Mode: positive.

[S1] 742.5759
strong (>30%): 683.498 351.290 [C22H39O3+] 184.073 [C5H15NO4P+] 537.524 [C35H69O3+] 379.321 [C24H43O3+]
medium (5-30%): 365.305 [C23H41O3+] 742.574 [C42H81NO7P+ (precursor)] 146.982 392.293 [C20H43NO4P+] 339.290 [C21H39O3+] 337.274 [C21H37O3+] 559.506 259.242 [C19H31+] 353.305 [C22H41O3+] 579.535 [C37H71O4+] 601.517 [C39H69O4+] 378.277 [C19H41NO4P+] 364.261 [C18H39NO4P+] 95.086 [C7H11+] 682.482
weak (<5%): 129.055 [C6H9O3+] 161.133 [C12H17+] 109.101 469.353 294.315
What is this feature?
Best ion formula, uncertain: C42H81NO7P+. Estimated probability 0.86. Eluted at 59.1 min.

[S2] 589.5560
strong (>30%): 95.086 [C7H11+] 279.268 [C19H35O+] 121.101 [C9H13+] 307.299 [C21H39O+] 109.101 [C8H13+] 135.117 [C10H15+] 93.070 [C7H9+] 97.101 [C7H13+] 97.065 [C6H9O+] 107.086 [C8H11+] 589.559 [C39H73O3+ (precursor)]
medium (5-30%): 123.117 [C9H15+] 149.132 [C11H17+] 111.117 [C8H15+] 571.541 163.148 [C12H19+] 177.164 [C13H21+] 293.283 [C20H37O+] 137.133 [C10H17+] 139.112 [C9H15O+] 191.179 [C14H23+] 265.256 165.164 [C12H21+] 247.240 261.252 576.858
weak (<5%): 415.297 219.209 223.191 216.779 178.827 456.650 498.473 202.020
What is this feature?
C39H73O3+; most likely C39H72O3 as [M+H]+. No structure assigned. Estimated probability 0.89. Eluted at 59.2 min.

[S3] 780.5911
strong (>30%): 392.271 389.317 [C22H46O3P+] 721.543 [C42H76NO6P+•] 762.659
medium (5-30%): 737.839
weak (<5%): 639.788 597.597
What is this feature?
The ion is C45H83NO7P+. Class: Glycerophospholipids. This scan alone may not settle the call. Estimated probability 0.98. Eluted at 59.3 min.

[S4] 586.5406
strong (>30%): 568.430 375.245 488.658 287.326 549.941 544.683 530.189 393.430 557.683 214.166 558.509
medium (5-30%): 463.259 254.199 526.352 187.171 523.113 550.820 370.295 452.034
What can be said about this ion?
Best ion formula, uncertain: C35H72NO5+. This scan alone may not settle the call. Eluted at 59.3 min.

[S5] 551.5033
strong (>30%): 551.503 [C35H67O4+ (precursor)] 95.086 [C7H11+] 109.101 [C8H13+]
medium (5-30%): 239.237 [C16H31O+] 123.117 [C9H15+] 97.101 [C7H13+] 495.266 137.133 [C10H17+] 221.226 [C16H29+] 111.117 [C8H15+] 439.203
weak (<5%): 151.148 [C11H19+] 125.133 [C9H17+] 165.164 [C12H21+] 179.179
Annotation?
The ion is C35H67O4+. Class: Glycerolipids. Estimated probability 1.00. Eluted at 59.3 min.

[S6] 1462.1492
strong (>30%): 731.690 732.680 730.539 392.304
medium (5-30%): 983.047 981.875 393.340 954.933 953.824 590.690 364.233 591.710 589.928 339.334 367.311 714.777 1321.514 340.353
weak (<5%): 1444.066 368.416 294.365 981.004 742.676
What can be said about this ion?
Best ion formula, uncertain: C80H164N2NaO14P2+. Another ion of the same compound would help confirm this. Some main peaks are unassigned, so the spectrum may be mixed. Eluted at 59.3 min.

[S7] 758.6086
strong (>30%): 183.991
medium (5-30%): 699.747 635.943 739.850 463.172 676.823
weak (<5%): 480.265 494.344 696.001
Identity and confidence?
Best ion formula, uncertain: C43H85NO7P+. This scan alone may not settle the call. Eluted at 59.5 min.

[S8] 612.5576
strong (>30%): 264.268 [C18H34N+]
medium (5-30%): 357.068 355.070 356.071 285.009 221.084 149.045 [C5H9O5+] 287.008 594.582 239.095 299.061
weak (<5%): 283.264 [C18H35O2+] 301.059 420.993 402.982 286.010 223.080
Identity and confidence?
Best ion formula, uncertain: C37H74NO5+. This scan alone may not settle the call. Estimated probability 0.72. Eluted at 59.5 min.

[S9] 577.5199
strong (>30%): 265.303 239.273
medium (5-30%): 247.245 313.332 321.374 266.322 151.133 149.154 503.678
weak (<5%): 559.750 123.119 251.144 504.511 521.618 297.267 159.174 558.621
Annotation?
The ion is C37H69O4+. This scan alone may not settle the call. Eluted at 59.6 min.

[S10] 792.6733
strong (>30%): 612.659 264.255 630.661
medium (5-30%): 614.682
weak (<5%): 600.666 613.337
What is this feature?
Likely the lipid HexCer 42:2;O2 (C48H91NO8, [M+H-H2O]+). This scan alone may not settle the call. Estimated probability 0.76. Eluted at 59.6 min.

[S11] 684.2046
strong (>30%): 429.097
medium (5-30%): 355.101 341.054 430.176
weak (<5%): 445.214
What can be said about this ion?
Reads as siloxane background ion. This scan alone may not settle the call. Estimated probability 0.93. Eluted at 59.6 min.

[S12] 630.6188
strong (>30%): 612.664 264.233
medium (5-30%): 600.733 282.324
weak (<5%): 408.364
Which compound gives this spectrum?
The ion is C42H80NO2+. This scan alone may not settle the call. Some main peaks are unassigned, so the spectrum may be mixed. Eluted at 59.7 min.

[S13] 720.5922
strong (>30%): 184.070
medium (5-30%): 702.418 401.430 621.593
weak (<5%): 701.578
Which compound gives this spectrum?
Best ion formula, uncertain: C40H83NO7P+. Eluted at 59.7 min.

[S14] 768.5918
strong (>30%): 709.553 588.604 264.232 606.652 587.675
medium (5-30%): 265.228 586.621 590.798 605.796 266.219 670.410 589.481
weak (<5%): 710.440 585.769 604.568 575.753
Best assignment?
Best ion formula, uncertain: C44H83NO7P+. Eluted at 59.7 min.

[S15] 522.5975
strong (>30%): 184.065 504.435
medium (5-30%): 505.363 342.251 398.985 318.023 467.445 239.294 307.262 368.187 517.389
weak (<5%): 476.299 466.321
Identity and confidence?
Best ion formula, uncertain: C36H76N+. Some main peaks are unassigned, so the spectrum may be mixed. Eluted at 59.8 min.

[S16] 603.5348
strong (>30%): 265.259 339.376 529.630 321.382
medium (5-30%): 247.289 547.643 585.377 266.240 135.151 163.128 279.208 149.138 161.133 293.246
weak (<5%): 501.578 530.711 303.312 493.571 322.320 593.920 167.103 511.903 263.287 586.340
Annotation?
The ion is C39H71O4+. This scan alone may not settle the call. Eluted at 60.0 min.

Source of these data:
Species: Homo sapiens
Instrument: LTQ Orbitrap Velos
Study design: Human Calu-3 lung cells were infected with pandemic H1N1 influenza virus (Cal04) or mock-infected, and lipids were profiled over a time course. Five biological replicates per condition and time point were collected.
This injection: time: 0 h; material: cultured lung cells, lipid extract; treatment: mock infection; extract: MPLEx chloroform/methanol, organic phase (lipids); strain: Calu-3; method: lipidomics LC-MS/MS, positive mode, C18 column, LTQ Orbitrap Velos
Title: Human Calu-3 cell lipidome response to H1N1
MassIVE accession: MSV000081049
